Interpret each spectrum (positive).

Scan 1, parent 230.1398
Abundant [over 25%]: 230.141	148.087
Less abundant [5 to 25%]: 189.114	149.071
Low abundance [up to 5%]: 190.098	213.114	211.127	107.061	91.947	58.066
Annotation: Ion formula probably C12H16N5+. It comes off at 5.5 min.
Annotated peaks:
58.066 C3H8N+
107.061 C6H7N2+
148.087 C8H10N3+ loss of C4H6N2
189.114 C10H13N4+ loss of C2H3N
213.114 C12H13N4+ loss of NH3
230.141 precursor

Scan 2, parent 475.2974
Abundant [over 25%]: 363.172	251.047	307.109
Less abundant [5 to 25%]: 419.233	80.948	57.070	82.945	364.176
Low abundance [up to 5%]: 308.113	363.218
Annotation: Tentatively bis(2,4-ditert-butylphenyl) hydrogen phosphate, CC(C)(C)c1ccc(OP(=O)(O)Oc2ccc(C(C)(C)C)cc2C(C)(C)C)c(C(C)(C)C)c1 (C28H43O4P, [M+H]+). Class: Organic phosphoric acids and derivatives. It comes off at 5.5 min.
Annotated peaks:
57.070 C4H9+
251.047 C12H12O4P+
307.109 C16H20O4P+
363.172 C20H28O4P+
419.233 C24H36O4P+ loss of C4H8
Possible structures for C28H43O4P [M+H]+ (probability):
bis(2,4-ditert-butylphenyl) hydrogen phosphate, CC(C)(C)c1ccc(OP(=O)(O)Oc2ccc(C(C)(C)C)cc2C(C)(C)C)c(C(C)(C)C)c1 (0.58)
not listed (0.42)

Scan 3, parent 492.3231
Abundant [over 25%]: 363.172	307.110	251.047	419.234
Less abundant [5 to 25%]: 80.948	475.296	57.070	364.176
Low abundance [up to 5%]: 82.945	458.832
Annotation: Tentatively bis(2,4-ditert-butylphenyl) hydrogen phosphate, CC(C)(C)c1ccc(OP(=O)(O)Oc2ccc(C(C)(C)C)cc2C(C)(C)C)c(C(C)(C)C)c1 (C28H43O4P, [M+NH4]+). Class: Organic phosphoric acids and derivatives. It comes off at 5.5 min.
Annotated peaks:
57.070 C4H9+
251.047 C12H12O4P+
307.110 C16H20O4P+
363.172 C20H28O4P+
419.234 C24H36O4P+ loss of C4H11N
475.296 C28H44O4P+ loss of NH3
Possible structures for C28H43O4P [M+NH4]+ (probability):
bis(2,4-ditert-butylphenyl) hydrogen phosphate, CC(C)(C)c1ccc(OP(=O)(O)Oc2ccc(C(C)(C)C)cc2C(C)(C)C)c(C(C)(C)C)c1 (0.63)
bis(2,6-ditert-butylphenyl) hydrogen phosphate, CC(C)(C)c1cccc(C(C)(C)C)c1OP(=O)(O)Oc1c(C(C)(C)C)cccc1C(C)(C)C (0.04)
bis(3,5-ditert-butylphenyl) hydrogen phosphate, CC(C)(C)c1cc(OP(=O)(O)Oc2cc(C(C)(C)C)cc(C(C)(C)C)c2)cc(C(C)(C)C)c1 (0.03)
not listed (0.30)

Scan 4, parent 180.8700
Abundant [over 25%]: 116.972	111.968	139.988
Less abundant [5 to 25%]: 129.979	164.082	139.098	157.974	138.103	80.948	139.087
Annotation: No annotation. It comes off at 5.5 min.

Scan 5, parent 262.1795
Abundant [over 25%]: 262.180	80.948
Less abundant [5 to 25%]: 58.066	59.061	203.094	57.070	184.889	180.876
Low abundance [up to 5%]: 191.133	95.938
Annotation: Ion formula probably C16H24NO2+. A better scan would help confirm this. It comes off at 5.5 min.

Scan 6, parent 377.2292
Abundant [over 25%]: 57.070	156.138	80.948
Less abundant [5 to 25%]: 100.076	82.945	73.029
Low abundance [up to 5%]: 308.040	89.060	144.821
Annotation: Tentative formulas, best first: C17H33N2O7+ (score 0.12, explains 69%). It comes off at 5.5 min.

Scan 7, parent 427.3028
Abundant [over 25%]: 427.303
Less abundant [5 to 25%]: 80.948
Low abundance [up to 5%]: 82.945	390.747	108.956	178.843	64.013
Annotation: Ion formula probably C22H44NaO6+. This ion alone may not settle the call. It comes off at 5.6 min.

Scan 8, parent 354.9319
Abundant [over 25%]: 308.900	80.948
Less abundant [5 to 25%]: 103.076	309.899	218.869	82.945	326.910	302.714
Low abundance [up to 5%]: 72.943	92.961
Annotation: Reads as inorganic or metal-containing ion. A better scan would help confirm this. It comes off at 5.6 min.

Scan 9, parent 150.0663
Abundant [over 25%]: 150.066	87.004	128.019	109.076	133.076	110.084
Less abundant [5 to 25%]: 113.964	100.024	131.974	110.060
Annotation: Ion formula probably C7H8N3O+. This spectrum alone may not be enough to confirm it. It comes off at 5.6 min.

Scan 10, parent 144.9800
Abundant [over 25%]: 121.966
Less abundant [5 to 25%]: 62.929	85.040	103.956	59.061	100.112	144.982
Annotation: Reads as inorganic or metal-containing ion. A better scan would help confirm this. It comes off at 5.6 min.

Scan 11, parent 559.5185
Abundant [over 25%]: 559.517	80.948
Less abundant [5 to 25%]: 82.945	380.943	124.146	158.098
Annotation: Composition C34H68N2NaO2+; not identified further. This ion alone may not settle the call. It comes off at 5.6 min.

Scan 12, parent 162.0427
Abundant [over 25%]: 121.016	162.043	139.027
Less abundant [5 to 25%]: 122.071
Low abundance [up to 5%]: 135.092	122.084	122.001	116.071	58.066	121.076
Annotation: Probably not a sample metabolite as such: calcium adduct ion, CaC2H10N4O2+. It comes off at 5.6 min.

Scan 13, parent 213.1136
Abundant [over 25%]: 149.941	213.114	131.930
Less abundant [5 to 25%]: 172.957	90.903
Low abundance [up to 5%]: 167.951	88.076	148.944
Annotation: Reads as inorganic or metal-containing ion. It comes off at 5.6 min.

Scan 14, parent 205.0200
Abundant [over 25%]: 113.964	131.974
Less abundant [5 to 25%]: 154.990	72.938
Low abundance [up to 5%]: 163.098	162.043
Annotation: Reads as inorganic or metal-containing ion. It comes off at 5.6 min.

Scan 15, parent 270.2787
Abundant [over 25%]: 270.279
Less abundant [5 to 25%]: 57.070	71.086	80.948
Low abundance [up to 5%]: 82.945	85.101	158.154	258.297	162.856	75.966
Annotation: C17H36NO+; most likely C17H35NO as [M+H]+. No structure assigned. It comes off at 5.6 min.
Annotated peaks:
57.070 C4H9+
71.086 C5H11+
85.101 C6H13+
158.154 C9H20NO+
270.279 precursor

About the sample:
Source given for the study: environmental samples
Mass spectrometer: Q Exactive
Study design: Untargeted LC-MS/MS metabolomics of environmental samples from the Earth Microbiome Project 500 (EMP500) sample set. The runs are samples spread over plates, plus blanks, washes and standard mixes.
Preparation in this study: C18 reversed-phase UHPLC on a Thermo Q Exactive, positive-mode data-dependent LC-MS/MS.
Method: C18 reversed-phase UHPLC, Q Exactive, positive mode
Dataset: EMP 500 Metabolomics
